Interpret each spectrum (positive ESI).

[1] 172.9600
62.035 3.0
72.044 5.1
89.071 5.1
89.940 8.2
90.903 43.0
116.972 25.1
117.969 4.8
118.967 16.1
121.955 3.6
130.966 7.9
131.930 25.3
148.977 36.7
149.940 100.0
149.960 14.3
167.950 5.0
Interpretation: Likely inorganic or metal-containing ion. Retention 547 s.

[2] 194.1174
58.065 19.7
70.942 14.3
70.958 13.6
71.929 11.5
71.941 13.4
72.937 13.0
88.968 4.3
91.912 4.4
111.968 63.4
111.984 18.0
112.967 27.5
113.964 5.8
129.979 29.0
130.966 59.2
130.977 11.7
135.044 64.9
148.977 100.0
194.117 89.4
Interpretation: Likely formula C11H16NO2 ([M]+, ion C11H16NO2+). Some main peaks are unassigned, so the spectrum may be mixed. Retention 548 s.

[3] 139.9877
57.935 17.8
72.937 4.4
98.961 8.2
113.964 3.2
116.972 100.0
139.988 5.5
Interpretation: Likely inorganic or metal-containing ion. Retention 549 s.

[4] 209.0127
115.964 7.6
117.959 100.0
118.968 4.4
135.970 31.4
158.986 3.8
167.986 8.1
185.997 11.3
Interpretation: Likely inorganic or metal-containing ion. Retention 551 s.

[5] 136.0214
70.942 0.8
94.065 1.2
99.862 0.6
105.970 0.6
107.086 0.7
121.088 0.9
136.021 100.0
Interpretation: Composition C7H6NS+; not identified further. A better scan would help confirm this. Retention 556 s.

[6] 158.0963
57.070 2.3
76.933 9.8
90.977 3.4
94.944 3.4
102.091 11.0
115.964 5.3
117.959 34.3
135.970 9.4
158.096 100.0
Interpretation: Likely inorganic or metal-containing ion. Retention 561 s.

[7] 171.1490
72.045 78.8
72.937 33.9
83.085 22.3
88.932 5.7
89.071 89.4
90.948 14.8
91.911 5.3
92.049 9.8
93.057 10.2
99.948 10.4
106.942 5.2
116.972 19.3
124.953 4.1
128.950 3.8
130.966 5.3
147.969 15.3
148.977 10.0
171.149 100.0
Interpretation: Tentatively 3-Cyclohexyl-1,1-dimethylurea, CN(C)C(=O)NC1CCCCC1 (C9H18N2O, [M+H]+). Retention 564 s.
Peaks: m/z 72.045 C3H6NO+ loss of C6H13N; m/z 83.085 C6H11+ loss of C3H8N2O; m/z 89.071 C3H9N2O+ loss of C6H10; m/z 92.049 C6H6N+ loss of C3H13NO; m/z 93.057 C6H7N+•; m/z 171.149 precursor
Candidates for C9H18N2O [M+H]+, with the chance of each: 3-Cyclohexyl-1,1-dimethylurea, CN(C)C(=O)NC1CCCCC1: 0.58; other: 0.42

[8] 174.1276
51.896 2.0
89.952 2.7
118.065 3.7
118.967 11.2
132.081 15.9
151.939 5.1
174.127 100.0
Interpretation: Likely formula C12H15N ([M+H]+, ion C12H16N+). Retention 565 s.

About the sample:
Sample origin: Mus musculus
Acquired on: Q Exactive
Preparation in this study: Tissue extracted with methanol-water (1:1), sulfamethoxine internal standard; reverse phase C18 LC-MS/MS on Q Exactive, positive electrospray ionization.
Run details: material: uterus; method: C18 reverse phase, positive ESI, Q Exactive; sex: female; extract: methanol-water (1:1)
Title: ABX 3D Mouse Plates 17-21
Accession: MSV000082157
